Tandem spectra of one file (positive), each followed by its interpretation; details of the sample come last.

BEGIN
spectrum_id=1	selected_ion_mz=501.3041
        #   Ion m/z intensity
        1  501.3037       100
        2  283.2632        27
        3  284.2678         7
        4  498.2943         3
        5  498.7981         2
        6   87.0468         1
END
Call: Tentative composition C22H41N6O7+. The call may need more than this one scan. Eluted at 8.6 min.

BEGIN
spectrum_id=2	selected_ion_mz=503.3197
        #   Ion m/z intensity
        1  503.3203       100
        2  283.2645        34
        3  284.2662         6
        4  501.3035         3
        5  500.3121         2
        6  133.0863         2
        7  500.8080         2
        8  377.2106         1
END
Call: Formula: undetermined. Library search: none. Eluted at 8.7 min.

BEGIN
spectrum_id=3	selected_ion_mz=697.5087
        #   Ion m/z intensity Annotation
        1  283.2635       100 C18H35O2+
        2  284.2690        20
        3  311.2941         7
        4   89.0604         4 C4H9O2+
END
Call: Tentatively CCCCCCCCCCCCCCCC(=O)OCCOCCOCCOCCOCCOCCOCCOCCOCCOCCO or a related isomer (C36H72O12, [M+H]+). Eluted at 8.8 min.
Candidates for C36H72O12 [M+H]+, with the chance of each: CCCCCCCCCCCCCCCC(=O)OCCOCCOCCOCCOCCOCCOCCOCCOCCOCCO 64% | something else 36%

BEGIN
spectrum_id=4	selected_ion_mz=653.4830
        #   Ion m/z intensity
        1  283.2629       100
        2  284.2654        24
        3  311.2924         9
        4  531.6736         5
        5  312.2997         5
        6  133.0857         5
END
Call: Composition C34H69O11+; not identified further. Another ion of the same compound would help confirm this. Eluted at 8.9 min.

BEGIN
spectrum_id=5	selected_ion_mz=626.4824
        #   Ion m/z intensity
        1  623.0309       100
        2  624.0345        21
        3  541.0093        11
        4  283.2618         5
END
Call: Composition C32H68NO10+; not identified further. Some main peaks are unassigned, so the spectrum may be mixed. Eluted at 8.9 min.

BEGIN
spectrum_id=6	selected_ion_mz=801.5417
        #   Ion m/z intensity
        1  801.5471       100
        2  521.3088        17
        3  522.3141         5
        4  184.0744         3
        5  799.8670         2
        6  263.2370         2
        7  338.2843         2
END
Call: Tentative composition C45H79NaO8P+. Another ion of the same compound would help confirm this. Eluted at 10.8 min.

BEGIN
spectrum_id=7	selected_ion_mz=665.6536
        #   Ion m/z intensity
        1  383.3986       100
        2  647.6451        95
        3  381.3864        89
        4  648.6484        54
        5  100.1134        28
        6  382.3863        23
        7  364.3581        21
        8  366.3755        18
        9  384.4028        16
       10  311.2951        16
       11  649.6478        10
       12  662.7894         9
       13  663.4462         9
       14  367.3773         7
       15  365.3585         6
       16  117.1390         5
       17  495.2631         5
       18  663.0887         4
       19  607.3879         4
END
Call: Mass differences fit H2O to 647.6451. Small ions: 100.1134 C6H14N+. Formula: undetermined. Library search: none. Eluted at 11.3 min.

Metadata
Source given for the study: food metagenome
Mass spectrometer: maXis
Study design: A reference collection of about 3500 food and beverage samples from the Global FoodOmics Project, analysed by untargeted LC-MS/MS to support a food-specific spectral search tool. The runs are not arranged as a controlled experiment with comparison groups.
Extract: ethanol
Method: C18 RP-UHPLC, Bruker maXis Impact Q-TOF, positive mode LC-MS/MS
Material: food and beverage
Project: Global Foodomics dataset 3500
Tags: food
